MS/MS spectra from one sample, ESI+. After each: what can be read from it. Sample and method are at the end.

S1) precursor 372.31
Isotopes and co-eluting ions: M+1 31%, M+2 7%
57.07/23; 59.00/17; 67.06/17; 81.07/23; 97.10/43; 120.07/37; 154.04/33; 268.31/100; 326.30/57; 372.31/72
Best ion formula, uncertain: C21H42NO4+. This spectrum alone may not be enough to confirm it. RT 46 s.

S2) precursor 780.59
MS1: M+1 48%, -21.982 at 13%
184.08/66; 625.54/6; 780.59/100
Best ion formula, uncertain: C43H84NNaO7P+. Another ion of the same compound would help confirm this. RT 47 s.

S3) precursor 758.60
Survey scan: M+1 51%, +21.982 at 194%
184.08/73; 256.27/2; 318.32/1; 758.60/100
Best ion formula, uncertain: C43H85NO7P+. This scan alone may not settle the call. RT 48 s.

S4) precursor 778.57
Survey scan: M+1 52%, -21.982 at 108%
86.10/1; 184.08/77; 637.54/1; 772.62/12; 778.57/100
Ion formula C43H82NNaO7P+; adduct and structure open. Another ion of the same compound would help confirm this. RT 49 s.

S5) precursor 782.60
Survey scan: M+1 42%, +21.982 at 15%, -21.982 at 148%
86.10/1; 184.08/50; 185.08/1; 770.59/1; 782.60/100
Best ion formula, uncertain: C45H85NO7P+. This scan alone may not settle the call. RT 49 s.

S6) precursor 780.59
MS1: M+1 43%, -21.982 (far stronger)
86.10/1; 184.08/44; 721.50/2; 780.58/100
Best ion formula, uncertain: C43H84NNaO7P+. Another ion of the same compound would help confirm this. RT 52 s.

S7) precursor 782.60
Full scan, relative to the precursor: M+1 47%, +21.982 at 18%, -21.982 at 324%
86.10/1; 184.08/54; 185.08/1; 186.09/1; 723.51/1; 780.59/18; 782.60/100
Best ion formula, uncertain: C45H85NO7P+. Estimated probability 0.85. RT 52 s.

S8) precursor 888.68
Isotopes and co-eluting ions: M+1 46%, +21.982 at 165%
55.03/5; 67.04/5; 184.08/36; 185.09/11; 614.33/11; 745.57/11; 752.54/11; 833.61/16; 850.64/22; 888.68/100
Best ion formula, uncertain: C53H95NO7P+. This scan alone may not settle the call. RT 53 s.

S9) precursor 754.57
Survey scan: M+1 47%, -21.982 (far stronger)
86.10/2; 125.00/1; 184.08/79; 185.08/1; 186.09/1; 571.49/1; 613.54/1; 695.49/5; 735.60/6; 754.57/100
Best ion formula, uncertain: C43H81NO7P+. This spectrum alone may not be enough to confirm it. RT 53 s.

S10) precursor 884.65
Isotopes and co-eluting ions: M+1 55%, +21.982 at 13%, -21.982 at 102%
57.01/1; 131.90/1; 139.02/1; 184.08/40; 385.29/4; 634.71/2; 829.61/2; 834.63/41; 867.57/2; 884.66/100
Best ion formula, uncertain: C51H92NNaO7P+. Another ion of the same compound would help confirm this. Estimated probability 0.80. RT 53 s.

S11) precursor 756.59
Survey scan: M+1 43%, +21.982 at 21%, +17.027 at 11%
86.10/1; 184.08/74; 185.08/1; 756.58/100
Ion formula C43H83NO7P+; adduct and structure open. This scan alone may not settle the call. RT 54 s.

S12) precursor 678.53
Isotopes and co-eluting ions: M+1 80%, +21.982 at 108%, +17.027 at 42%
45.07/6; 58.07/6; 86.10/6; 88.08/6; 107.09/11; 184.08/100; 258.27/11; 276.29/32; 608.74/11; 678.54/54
Ion formula C37H77NO7P+; adduct and structure open. This scan alone may not settle the call. RT 68 s.

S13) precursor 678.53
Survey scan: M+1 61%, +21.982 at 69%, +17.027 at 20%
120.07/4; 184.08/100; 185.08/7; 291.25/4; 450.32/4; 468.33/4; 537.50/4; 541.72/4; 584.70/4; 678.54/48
Likely formula C37H76NO7P ([M+H]+, ion C37H77NO7P+). Likely class: Glycerophospholipids. This scan alone may not settle the call. Estimated probability 0.88. RT 69 s.

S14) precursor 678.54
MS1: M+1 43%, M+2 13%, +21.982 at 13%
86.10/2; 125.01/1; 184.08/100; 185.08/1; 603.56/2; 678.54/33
Ion formula C37H77NO7P+; adduct and structure open. This scan alone may not settle the call. RT 75 s.

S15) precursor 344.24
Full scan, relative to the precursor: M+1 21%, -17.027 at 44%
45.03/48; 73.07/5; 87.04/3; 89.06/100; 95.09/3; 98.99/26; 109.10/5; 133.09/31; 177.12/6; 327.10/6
Best ion formula, uncertain: C18H34NO5+. This spectrum alone may not be enough to confirm it. Estimated probability 0.84. RT 75 s.

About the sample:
Species: Homo sapiens
Acquired on: ABI Sciex 6600 TripleTOF
Material: breast cancer cells
Strain: MCF-7
Genotype: wild type
Sample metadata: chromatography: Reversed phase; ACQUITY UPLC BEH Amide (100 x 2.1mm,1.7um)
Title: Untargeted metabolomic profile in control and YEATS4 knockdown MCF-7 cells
